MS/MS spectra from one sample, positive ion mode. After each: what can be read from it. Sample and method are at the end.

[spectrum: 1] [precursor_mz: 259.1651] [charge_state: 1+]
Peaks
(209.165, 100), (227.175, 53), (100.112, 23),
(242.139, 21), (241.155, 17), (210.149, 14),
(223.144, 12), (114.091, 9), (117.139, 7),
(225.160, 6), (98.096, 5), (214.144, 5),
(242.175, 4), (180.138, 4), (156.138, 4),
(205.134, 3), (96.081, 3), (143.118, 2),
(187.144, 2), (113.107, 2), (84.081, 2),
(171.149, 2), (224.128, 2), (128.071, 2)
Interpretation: C12H23N2O4+; most likely C12H22N2O4 as [M+H]+. No structure assigned. tR 1009 s.

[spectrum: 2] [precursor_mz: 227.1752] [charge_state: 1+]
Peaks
(209.166, 100) "C12H21N2O+ (loss of H2O)", (227.176, 19) "C12H23N2O2+ precursor", (100.112, 11) "C6H14N+ (loss of C6H9NO2)",
(117.139, 2)
Interpretation: C12H23N2O2+; most likely C12H22N2O2 as [M+H]+. No structure assigned. tR 1012 s.
Structure candidates for C12H22N2O2 [M+H]+, most likely first: 0.12 1,8-diazacyclotetradecane-2,7-dione, O=C1CCCCC(=O)NCCCCCCN1 | 0.88 something else

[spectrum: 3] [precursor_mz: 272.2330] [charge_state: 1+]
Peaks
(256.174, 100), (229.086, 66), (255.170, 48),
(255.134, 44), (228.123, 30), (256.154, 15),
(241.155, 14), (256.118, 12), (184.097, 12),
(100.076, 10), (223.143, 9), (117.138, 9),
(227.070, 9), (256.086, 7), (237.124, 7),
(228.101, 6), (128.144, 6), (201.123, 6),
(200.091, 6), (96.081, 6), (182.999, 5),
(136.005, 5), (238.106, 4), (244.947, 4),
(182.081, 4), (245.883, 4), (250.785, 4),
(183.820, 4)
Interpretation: The ion is C14H30N3O2+. A better scan would help confirm this. Much of the strong signal is not assigned to this ion. tR 1022 s.

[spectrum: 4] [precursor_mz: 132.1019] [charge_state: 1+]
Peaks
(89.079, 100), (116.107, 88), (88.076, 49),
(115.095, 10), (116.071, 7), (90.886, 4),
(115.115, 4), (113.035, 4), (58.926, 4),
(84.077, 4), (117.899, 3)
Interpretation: C6H14NO2+; most likely C6H13NO2 as [M+H]+. No structure assigned. tR 1036 s.

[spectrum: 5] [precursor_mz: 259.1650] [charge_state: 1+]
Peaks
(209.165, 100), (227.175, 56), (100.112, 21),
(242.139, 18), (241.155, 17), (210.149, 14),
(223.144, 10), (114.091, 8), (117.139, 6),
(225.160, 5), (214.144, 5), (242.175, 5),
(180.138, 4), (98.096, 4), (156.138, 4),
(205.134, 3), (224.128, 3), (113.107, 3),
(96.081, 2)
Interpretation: C12H23N2O4+; most likely C12H22N2O4 as [M+H]+. No structure assigned. tR 1042 s.

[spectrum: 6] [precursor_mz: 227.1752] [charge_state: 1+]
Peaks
(209.166, 100) "C12H21N2O+ (loss of H2O)", (227.176, 20) "C12H23N2O2+ precursor", (100.113, 12) "C6H14N+ (loss of C6H9NO2)",
(117.139, 3)
Interpretation: C12H23N2O2+; most likely C12H22N2O2 as [M+H]+. No structure assigned. tR 1043 s.
Structure candidates for C12H22N2O2 [M+H]+, most likely first: 0.12 1,8-diazacyclotetradecane-2,7-dione, O=C1CCCCC(=O)NCCCCCCN1 | 0.88 something else

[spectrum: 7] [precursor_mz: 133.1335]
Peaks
(89.079, 100), (116.107, 89) "C6H14NO+ (loss of NH3)", (88.076, 46) "C4H10NO+ (loss of C2H7N)",
(115.095, 12), (116.070, 5), (114.971, 5),
(115.123, 5) "C6H15N2+ (loss of H2O)", (115.050, 5), (74.977, 3),
(110.134, 3), (87.120, 3)
Interpretation: C6H17N2O+; most likely C6H16N2O as [M+H]+. No structure assigned. Class: Organonitrogen compounds. tR 1056 s.

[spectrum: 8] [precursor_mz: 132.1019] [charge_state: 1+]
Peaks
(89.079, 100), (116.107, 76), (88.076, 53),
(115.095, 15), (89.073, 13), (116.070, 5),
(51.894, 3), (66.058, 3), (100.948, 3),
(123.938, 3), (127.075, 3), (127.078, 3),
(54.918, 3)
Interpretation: C6H14NO2+; most likely C6H13NO2 as [M+H]+. No structure assigned. tR 1071 s.

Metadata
Source given for the study: environmental samples
MS platform: LTQ Orbitrap Velos Pro
Study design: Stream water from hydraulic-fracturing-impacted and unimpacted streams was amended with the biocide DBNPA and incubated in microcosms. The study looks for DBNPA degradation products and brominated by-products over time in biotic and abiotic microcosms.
Material: stream water
Treatment: DBNPA biocide
Setting: West Elk stream
Health: hydraulic fracturing unimpacted
Microcosm type: abiotic
Time: day 7
Study: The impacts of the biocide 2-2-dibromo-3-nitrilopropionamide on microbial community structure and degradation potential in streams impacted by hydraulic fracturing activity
